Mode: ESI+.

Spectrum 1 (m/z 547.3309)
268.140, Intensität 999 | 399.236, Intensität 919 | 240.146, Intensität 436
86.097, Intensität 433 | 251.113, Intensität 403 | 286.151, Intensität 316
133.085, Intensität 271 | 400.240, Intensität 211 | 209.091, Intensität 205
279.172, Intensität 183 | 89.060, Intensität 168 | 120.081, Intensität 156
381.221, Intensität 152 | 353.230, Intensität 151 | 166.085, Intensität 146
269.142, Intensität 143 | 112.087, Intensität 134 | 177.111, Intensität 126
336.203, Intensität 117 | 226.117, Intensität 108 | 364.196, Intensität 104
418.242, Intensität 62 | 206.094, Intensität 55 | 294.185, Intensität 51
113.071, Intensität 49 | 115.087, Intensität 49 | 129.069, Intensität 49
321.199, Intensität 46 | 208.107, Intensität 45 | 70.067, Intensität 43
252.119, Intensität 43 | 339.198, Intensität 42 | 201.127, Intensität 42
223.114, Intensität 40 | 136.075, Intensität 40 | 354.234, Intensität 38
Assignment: Fragments with one fitting formula: 120.081 C8H10N+, 89.060 C4H9O2+, 86.097 C5H12N+. Often a marker: 120.081 (phenylalanine immonium), 89.060 (polyethylene glycol unit), 86.097 (leucine or isoleucine immonium); isomers are possible. It comes off at 3.8 min.

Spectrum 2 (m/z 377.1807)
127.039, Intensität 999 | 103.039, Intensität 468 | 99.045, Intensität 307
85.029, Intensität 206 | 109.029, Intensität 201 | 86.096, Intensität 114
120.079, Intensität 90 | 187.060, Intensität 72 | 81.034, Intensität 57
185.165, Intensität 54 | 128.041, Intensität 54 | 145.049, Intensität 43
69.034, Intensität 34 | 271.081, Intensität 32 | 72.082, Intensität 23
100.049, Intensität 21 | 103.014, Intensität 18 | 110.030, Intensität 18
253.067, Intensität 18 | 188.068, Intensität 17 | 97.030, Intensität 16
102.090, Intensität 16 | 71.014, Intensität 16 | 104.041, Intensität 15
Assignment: Fragments with one fitting formula: 127.039 C6H7O3+, 103.039 C4H7O3+, 99.045 C5H7O2+, 86.096 C5H12N+, 85.029 C4H5O2+, 81.034 C5H5O+. It comes off at 3.9 min.

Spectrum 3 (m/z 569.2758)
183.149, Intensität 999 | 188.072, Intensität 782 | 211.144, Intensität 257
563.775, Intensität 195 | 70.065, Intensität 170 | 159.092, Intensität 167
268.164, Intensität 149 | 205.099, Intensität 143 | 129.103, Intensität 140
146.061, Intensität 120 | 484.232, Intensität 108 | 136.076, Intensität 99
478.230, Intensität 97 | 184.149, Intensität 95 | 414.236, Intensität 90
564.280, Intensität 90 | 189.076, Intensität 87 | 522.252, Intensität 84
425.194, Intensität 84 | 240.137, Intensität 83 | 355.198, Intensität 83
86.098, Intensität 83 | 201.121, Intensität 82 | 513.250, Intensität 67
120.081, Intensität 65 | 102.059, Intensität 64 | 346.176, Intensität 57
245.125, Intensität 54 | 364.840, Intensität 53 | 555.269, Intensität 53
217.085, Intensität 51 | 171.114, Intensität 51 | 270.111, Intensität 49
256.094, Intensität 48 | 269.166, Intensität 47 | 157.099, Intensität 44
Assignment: Fragments with one fitting formula: 159.092 C10H11N2+, 136.076 C8H10NO+, 129.103 C6H13N2O+, 120.081 C8H10N+, 70.065 C4H8N+. Often a marker: 159.092 (tryptophan immonium), 70.065 (proline immonium); isomers are possible. It comes off at 3.9 min.

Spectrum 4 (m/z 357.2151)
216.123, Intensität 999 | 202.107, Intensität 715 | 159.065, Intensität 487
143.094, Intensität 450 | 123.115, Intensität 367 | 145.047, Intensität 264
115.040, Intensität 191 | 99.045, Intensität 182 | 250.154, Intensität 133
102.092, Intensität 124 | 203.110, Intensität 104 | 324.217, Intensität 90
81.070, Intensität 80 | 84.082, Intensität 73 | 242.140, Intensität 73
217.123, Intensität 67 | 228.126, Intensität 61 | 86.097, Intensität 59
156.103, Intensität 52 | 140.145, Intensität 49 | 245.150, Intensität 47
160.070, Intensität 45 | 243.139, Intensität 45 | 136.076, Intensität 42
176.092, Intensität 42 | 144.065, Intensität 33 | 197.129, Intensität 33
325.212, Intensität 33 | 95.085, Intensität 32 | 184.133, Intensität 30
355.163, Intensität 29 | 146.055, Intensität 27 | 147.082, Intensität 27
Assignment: Probably not a sample metabolite as such: magnesium adduct ion, MgC17H34N2O2Cl+. Confidence 0.51. It comes off at 4.0 min.

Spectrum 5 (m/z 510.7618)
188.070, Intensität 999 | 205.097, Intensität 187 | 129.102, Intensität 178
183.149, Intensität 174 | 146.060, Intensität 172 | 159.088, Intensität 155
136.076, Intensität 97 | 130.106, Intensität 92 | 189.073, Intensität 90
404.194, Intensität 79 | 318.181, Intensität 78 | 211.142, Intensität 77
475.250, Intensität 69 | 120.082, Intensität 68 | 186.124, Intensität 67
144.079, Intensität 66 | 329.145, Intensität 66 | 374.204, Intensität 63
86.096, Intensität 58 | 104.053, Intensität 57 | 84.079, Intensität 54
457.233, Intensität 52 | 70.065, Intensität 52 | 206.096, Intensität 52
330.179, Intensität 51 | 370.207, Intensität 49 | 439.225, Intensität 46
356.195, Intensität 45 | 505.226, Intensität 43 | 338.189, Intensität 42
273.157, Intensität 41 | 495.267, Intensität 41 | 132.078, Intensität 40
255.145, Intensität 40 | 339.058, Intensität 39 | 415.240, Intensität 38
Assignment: Fragments with one fitting formula: 136.076 C8H10NO+, 86.096 C5H12N+, 70.065 C4H8N+. It comes off at 4.1 min.

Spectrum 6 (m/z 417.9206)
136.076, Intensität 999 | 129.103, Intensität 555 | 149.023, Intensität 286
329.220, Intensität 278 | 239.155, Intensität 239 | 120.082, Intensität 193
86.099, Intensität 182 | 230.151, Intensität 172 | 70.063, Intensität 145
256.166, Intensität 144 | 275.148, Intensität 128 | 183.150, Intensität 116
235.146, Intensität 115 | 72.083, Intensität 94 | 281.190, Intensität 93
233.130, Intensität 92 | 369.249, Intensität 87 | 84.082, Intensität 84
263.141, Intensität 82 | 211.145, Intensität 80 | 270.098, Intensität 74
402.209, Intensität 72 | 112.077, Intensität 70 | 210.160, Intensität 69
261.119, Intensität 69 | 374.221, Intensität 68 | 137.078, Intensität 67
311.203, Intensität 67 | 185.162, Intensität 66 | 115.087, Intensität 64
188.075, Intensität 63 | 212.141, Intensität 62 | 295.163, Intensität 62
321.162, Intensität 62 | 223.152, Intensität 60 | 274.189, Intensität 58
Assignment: Fragments with one fitting formula: 136.076 C8H10NO+, 129.103 C6H13N2O+, 120.082 C8H10N+. Often a marker: 136.076 (tyrosine immonium), 120.082 (phenylalanine immonium); isomers are possible. It comes off at 4.2 min.

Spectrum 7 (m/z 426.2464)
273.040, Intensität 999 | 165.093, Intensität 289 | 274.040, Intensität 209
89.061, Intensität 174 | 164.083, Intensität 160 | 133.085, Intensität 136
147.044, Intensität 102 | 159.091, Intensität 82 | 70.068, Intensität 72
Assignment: Fragments with one fitting formula: 159.091 C10H11N2+, 89.061 C4H9O2+. Often a marker: 89.061 (polyethylene glycol unit); isomers are possible. It comes off at 4.2 min.

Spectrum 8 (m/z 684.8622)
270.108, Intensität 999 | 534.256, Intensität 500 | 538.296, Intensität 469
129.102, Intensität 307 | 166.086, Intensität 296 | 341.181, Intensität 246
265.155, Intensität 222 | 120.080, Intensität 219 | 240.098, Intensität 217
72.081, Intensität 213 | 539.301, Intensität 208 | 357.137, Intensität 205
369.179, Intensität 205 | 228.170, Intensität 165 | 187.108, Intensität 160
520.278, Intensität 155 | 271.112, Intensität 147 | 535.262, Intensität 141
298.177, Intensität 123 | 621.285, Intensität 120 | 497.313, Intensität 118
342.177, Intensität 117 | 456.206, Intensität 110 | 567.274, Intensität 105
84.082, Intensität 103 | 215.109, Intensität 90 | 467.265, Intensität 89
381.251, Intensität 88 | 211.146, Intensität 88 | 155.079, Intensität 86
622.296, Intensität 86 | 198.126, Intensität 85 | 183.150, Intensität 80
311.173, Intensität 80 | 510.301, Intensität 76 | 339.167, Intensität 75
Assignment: Fragments with one fitting formula: 129.102 C6H13N2O+, 120.080 C8H10N+, 72.081 C4H10N+. Often a marker: 120.080 (phenylalanine immonium); isomers are possible. It comes off at 4.3 min.

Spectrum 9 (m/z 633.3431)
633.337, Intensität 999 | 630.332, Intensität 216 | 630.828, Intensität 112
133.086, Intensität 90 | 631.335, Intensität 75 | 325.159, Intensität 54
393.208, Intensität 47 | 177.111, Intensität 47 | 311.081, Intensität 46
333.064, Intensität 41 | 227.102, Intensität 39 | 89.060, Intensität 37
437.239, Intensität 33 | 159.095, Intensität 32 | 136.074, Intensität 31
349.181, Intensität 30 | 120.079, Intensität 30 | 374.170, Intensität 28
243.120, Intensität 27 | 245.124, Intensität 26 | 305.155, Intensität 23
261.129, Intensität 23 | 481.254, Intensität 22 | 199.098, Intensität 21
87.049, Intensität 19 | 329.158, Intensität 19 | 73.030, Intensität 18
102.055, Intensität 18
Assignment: Fragments with one fitting formula: 133.086 C6H13O3+, 102.055 C4H8NO2+, 89.060 C4H9O2+. Often a marker: 133.086 (polyethylene glycol unit), 89.060 (polyethylene glycol unit); isomers are possible. It comes off at 4.4 min.

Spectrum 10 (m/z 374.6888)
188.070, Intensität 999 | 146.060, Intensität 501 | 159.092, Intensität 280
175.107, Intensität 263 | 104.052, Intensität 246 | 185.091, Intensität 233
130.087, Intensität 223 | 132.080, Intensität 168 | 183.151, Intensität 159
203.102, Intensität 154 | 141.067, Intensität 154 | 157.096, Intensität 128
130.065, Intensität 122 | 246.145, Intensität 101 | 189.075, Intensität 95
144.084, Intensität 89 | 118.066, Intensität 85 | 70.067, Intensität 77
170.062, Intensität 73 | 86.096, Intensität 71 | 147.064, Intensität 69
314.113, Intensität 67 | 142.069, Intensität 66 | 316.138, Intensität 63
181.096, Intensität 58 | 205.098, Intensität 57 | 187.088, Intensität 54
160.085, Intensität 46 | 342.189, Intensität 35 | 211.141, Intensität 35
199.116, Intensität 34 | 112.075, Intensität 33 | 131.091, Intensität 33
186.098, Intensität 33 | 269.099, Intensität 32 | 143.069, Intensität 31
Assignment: Fragments with one fitting formula: 159.092 C10H11N2+, 132.080 C9H10N+, 130.087 C6H12NO2+, 130.065 C9H8N+, 86.096 C5H12N+. Often a marker: 159.092 (tryptophan immonium); isomers are possible. It comes off at 4.4 min.

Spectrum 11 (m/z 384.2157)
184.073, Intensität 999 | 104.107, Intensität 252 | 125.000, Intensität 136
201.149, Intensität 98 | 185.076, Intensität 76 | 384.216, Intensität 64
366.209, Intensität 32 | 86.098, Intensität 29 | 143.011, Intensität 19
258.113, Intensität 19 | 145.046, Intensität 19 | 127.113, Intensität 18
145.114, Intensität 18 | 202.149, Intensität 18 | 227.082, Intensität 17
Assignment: A weak lead: LPC 8:0, C16H34NO7P, [M+H]+. Confidence 0.61. It comes off at 4.5 min.
Assigned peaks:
  384.216 precursor
  201.149 C11H21O3+
  184.073 C5H15NO4P+
  125.000 C2H6O4P+
  104.107 C5H14NO+

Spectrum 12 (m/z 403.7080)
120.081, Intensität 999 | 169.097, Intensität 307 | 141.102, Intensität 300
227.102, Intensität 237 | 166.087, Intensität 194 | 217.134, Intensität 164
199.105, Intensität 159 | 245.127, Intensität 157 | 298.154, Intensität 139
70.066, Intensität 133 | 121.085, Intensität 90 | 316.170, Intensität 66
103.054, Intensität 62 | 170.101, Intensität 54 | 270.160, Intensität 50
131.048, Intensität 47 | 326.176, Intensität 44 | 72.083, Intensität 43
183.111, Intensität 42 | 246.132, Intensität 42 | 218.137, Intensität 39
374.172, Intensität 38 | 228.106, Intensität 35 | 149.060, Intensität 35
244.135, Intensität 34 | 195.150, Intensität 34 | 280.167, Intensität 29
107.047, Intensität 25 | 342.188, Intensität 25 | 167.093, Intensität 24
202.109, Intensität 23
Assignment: Fragments with one fitting formula: 120.081 C8H10N+, 103.054 C8H7+, 70.066 C4H8N+. Often a marker: 120.081 (phenylalanine immonium); isomers are possible. It comes off at 4.5 min.

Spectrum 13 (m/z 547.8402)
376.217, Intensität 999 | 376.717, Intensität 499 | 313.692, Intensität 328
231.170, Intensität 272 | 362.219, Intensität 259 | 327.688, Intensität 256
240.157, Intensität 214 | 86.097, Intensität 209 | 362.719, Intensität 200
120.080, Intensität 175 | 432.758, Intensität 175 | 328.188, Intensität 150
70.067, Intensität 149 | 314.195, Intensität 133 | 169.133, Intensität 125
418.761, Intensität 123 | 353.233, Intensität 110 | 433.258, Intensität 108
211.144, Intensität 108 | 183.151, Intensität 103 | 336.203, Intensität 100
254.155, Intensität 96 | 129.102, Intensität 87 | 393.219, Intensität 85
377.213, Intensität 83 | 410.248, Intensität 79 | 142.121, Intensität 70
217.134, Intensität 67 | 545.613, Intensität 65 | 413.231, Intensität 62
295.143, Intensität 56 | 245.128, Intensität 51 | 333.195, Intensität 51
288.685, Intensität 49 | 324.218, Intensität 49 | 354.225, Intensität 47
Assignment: Fragments with one fitting formula: 129.102 C6H13N2O+, 120.080 C8H10N+. Often a marker: 120.080 (phenylalanine immonium); isomers are possible. It comes off at 4.6 min.

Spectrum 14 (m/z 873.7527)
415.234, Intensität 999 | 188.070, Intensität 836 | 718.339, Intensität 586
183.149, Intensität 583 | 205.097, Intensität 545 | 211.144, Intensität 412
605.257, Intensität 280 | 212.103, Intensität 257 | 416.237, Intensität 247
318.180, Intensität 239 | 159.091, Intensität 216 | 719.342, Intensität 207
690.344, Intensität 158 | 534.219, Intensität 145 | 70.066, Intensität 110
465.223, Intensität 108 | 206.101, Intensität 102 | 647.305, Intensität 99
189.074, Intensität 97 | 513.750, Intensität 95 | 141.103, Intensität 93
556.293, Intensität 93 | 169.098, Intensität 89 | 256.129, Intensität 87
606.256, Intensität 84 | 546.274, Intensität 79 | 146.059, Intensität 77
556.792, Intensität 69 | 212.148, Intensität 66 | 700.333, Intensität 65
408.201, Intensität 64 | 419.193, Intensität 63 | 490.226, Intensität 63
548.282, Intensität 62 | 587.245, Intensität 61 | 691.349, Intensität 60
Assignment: Fragments with one fitting formula: 169.098 C8H13N2O2+, 159.091 C10H11N2+, 141.103 C7H13N2O+. Often a marker: 159.091 (tryptophan immonium); isomers are possible. It comes off at 4.6 min.

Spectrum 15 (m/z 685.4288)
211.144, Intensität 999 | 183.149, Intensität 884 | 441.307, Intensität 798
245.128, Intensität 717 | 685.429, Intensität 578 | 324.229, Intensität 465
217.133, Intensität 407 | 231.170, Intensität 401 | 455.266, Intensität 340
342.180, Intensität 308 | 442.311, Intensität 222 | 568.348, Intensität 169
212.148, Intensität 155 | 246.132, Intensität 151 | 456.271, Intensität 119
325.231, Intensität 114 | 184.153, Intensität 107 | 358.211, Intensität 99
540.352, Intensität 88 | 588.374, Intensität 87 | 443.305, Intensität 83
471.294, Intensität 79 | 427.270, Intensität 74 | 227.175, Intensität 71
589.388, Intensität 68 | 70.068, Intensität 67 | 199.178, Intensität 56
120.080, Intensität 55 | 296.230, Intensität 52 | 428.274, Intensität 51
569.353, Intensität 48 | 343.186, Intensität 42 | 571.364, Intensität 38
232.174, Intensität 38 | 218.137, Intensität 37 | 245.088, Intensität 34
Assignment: Tentatively CCC(C)C(NC(=O)C(NC(=O)C1CCCN1C(=O)C(Cc1ccccc1)NC(=O)C1CCCN1)C(C)CC)C(=O)NC(C(=O)O)C(C)C or a related isomer (C36H56N6O7, [M+H]+). Class: Polypeptides. Confidence 0.52. It comes off at 4.7 min.
Candidates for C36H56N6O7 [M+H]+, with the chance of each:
  0.16 CCC(C)C(NC(=O)C(NC(=O)C1CCCN1C(=O)C(Cc1ccccc1)NC(=O)C1CCCN1)C(C)CC)C(=O)NC(C(=O)O)C(C)C
  0.84 other
Assigned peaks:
  685.429 precursor
  588.374 C31H50N5O6+ loss of C5H7NO
  568.348 C31H46N5O5+
  471.294 C21H39N6O6+
  455.266 C25H35N4O4+
  443.305 C30H39N2O+
  441.307 C22H41N4O5+
  324.229 C17H30N3O3+
  296.230 C11H30N5O4+
  231.170 C11H23N2O3+
  227.175 C12H23N2O2+
  217.133 C13H17N2O+
  211.144 C11H19N2O2+
  183.149 C10H19N2O+
  120.080 C8H10N+

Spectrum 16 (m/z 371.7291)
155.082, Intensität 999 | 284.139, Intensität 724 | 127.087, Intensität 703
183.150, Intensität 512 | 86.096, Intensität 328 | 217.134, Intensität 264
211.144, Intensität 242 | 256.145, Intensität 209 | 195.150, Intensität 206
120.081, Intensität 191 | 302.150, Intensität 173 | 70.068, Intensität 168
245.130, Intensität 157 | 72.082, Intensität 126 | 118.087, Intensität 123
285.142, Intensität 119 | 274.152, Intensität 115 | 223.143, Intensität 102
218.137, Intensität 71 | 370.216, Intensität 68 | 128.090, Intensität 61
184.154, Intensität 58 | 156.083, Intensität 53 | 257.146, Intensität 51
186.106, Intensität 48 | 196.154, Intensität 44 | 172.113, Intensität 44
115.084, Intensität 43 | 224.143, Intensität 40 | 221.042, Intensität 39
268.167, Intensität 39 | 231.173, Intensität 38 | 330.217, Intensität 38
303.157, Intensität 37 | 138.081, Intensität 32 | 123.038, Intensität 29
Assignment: Fragments with one fitting formula: 155.082 C7H11N2O2+, 127.087 C6H11N2O+, 120.081 C8H10N+, 118.087 C5H12NO2+, 86.096 C5H12N+. Often a marker: 120.081 (phenylalanine immonium), 86.096 (leucine or isoleucine immonium); isomers are possible. It comes off at 4.7 min.

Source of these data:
Source given for the study: food metagenome
Mass spectrometer: maXis
Sample metadata: material: beverage; extract: ethanol-water; method: C18 reverse phase, positive ESI, maXis Impact HD
Project: GFOP - Food - Plate1-26;28
Keywords: Food, Global FoodOmics, GFOP, Beverage
